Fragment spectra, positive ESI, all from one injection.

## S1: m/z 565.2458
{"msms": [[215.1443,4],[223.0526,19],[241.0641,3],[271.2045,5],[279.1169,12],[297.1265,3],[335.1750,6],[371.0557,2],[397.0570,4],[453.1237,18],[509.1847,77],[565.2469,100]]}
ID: Ion formula probably C29H43O7P2+. Confidence 0.58. Retention 289 s.
Peak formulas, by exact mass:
565.2469 C29H43O7P2+ precursor
509.1847 C25H35O7P2+
453.1237 C21H27O7P2+
335.1750 C12H33O6P2+
271.2045 C19H27O+
223.0526 C11H12O3P+
215.1443 C15H19O+

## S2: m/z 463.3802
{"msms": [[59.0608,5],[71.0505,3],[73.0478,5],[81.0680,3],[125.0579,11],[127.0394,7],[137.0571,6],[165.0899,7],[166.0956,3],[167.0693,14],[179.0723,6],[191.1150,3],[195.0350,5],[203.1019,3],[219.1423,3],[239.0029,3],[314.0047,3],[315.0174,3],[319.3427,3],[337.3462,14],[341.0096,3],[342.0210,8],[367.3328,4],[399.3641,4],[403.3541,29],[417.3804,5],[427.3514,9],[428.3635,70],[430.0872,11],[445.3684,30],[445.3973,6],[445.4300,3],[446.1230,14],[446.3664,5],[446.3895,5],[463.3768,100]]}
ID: Likely formula C29H50O4 ([M+H]+, ion C29H51O4+). A better scan would help confirm this. Confidence 0.77. Retention 299 s.
Peak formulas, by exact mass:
463.3768 C29H51O4+ precursor
445.3684 C29H49O3+
428.3635 C29H48O2+•
399.3641 C28H47O+
337.3462 C23H45O+
127.0394 C6H7O3+
Structure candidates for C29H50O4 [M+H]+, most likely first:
CC1=C(C)C(=O)C2(CCC(C)(O)CCCC(C)CCCC(C)CCCC(C)C)OC2(C)C1=O (0.10)
Alpha-Tocospiro A, CC(=O)C1(O)C(C)=C(C)C(=O)C12CCC(C)(CCCC(C)CCCC(C)CCCC(C)C)O2 (0.09)
CC1=C(CCC(C)(O)CCCC(C)CCCC(C)CCCC(C)C)C(=O)C2(C)OC2(C)C1=O (0.09)
CC(=O)C12OC(C)(CCCC(C)CCCC(C)CCCC(C)C)CCC1(O)C(=O)C(C)=C2C (0.04)
CC1=C2CCC(C)(CCCC(C)CCCC(C)CCCC(C)C)OC23OC3(C)C(C)(O)C1=O (0.03)
something else (0.65)

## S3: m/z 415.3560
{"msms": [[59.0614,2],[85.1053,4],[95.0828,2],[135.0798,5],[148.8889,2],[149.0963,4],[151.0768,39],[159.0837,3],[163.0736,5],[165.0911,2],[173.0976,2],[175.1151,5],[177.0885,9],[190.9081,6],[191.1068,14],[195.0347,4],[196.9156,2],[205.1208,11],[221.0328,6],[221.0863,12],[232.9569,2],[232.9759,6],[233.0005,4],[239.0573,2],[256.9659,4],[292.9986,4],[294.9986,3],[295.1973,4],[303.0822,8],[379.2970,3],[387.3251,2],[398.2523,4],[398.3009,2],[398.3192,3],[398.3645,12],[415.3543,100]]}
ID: Low-mass fragments fit 151.0768 C9H11O2+, 59.0614 C2H7N2+. Retention 301 s.

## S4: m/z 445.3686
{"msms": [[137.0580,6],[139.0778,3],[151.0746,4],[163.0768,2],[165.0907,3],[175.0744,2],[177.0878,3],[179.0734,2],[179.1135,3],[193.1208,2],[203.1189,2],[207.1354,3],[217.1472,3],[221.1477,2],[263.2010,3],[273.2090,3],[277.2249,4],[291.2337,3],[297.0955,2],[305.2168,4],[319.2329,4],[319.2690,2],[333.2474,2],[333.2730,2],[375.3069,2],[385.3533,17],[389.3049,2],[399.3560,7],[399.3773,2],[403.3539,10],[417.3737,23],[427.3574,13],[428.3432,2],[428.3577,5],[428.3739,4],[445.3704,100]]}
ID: Ion formula probably C29H49O3+. A better scan would help confirm this. Retention 302 s.

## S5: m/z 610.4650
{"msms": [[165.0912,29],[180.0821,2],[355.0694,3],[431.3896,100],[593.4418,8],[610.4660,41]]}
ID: [M+NH4]+ of C35H60O7; a weak lead is Cc1c(C)c2c(c(C)c1OC1OC(CO)C(O)C(O)C1O)CCC(C)(CCCC(C)CCCC(C)CCCC(C)C)O2 or something close to it. Class: Prenol lipids. Confidence 0.68. Retention 303 s.
Peak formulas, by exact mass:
610.4660 C35H64NO7+ precursor
593.4418 C35H61O7+
431.3896 C29H51O2+
165.0912 C10H13O2+
Structure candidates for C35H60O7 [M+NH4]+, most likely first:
Cc1c(C)c2c(c(C)c1OC1OC(CO)C(O)C(O)C1O)CCC(C)(CCCC(C)CCCC(C)CCCC(C)C)O2 (0.68)
Cc1c(C)c2c(c(C)c1OC1OC(C(O)CO)C(O)C1O)CCC(C)(CCCC(C)CCCC(C)CCCC(C)C)O2 (0.05)
something else (0.27)

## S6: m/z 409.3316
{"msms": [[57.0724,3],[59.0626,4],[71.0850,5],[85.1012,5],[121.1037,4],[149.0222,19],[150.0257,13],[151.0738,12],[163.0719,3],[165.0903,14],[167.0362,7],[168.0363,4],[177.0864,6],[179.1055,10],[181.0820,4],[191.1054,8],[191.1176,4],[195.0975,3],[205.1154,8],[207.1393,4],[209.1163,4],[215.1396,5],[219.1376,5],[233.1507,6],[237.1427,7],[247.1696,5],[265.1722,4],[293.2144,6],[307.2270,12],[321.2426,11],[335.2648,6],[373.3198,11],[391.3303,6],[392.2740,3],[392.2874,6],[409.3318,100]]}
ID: Low-mass fragments fit 85.1012 C6H13+, 71.0850 C5H11+. Retention 304 s.

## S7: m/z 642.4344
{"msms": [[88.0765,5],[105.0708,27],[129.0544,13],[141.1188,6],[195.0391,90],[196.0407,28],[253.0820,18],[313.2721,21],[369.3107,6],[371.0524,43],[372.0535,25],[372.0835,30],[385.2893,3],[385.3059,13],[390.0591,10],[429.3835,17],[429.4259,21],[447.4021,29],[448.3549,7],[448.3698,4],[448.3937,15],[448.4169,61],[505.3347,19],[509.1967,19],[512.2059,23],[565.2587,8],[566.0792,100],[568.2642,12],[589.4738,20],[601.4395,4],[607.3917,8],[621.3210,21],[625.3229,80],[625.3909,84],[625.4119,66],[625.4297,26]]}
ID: Precursor loses NH3 to 625.4119. Low-mass fragments fit 105.0708 C8H9+. Retention 305 s.

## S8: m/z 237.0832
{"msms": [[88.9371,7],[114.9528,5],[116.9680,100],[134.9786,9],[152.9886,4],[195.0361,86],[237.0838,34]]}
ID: Likely calcium adduct ion: CaC8H21O3S+. Confidence 0.93. Retention 306 s.

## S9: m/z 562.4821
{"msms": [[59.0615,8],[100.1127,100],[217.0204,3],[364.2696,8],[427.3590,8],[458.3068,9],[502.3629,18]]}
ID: Low-mass fragments fit 100.1127 C6H14N+, 59.0615 C2H7N2+. Retention 307 s.

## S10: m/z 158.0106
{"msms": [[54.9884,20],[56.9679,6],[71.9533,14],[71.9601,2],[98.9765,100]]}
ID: Reads as inorganic or metal-containing ion. Confidence 0.80. Retention 309 s.

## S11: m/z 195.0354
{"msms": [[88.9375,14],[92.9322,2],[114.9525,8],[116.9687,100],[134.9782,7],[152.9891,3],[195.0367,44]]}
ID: Reads as inorganic or metal-containing ion. Confidence 0.80. Retention 309 s.

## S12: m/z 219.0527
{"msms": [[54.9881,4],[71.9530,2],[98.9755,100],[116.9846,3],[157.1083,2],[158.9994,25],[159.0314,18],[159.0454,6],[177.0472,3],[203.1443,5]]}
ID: Reads as metal adduct ion. Confidence 0.60. Retention 309 s.

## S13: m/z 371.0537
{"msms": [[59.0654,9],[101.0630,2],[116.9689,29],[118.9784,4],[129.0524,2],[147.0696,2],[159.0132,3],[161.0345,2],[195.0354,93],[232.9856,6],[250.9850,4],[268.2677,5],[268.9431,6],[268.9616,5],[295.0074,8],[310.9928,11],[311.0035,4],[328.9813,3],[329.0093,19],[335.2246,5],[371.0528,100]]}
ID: Reads as metal adduct ion. Confidence 0.78. Retention 309 s.

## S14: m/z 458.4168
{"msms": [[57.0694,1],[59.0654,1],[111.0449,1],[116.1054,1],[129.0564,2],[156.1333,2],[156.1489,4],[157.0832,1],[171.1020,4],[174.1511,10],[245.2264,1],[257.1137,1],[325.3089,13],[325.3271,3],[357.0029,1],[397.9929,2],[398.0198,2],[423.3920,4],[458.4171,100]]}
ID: Low-mass fragments fit 156.1489 C8H18N3+, 57.0694 C4H9+. Retention 310 s.

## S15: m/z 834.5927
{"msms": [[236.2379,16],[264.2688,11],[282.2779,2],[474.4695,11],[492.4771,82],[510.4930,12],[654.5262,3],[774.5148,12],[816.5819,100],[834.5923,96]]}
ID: Tentatively the lipid Hex2Cer 32:1;O2 (C44H83NO13, [M+H]+). Confidence 0.57. Retention 313 s.
Peak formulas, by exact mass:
834.5923 C44H84NO13+ precursor
816.5819 C44H82NO12+
774.5148 C41H74O13+•
492.4771 C32H62NO2+
474.4695 C32H60NO+
264.2688 C18H34N+
236.2379 C16H30N+

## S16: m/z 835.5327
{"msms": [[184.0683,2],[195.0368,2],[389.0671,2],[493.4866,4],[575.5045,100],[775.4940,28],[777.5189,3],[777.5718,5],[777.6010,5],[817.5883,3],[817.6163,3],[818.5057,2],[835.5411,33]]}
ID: Likely formula C43H79O13P ([M+H]+, ion C43H80O13P+). Class: Glycerophospholipids. Confidence 0.80. Retention 318 s.
Peak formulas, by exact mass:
835.5411 C43H80O13P+ precursor
575.5045 C37H67O4+

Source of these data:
Sample origin: Homo sapiens
Study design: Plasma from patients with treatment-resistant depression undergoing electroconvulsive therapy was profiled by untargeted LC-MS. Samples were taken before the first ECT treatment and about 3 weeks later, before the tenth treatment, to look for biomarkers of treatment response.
Run details: material: blood plasma; method: QTOF positive mode; clinical group: treatment-resistant depression; time: about 3 weeks, before tenth ECT; treatment: electroconvulsive therapy
Data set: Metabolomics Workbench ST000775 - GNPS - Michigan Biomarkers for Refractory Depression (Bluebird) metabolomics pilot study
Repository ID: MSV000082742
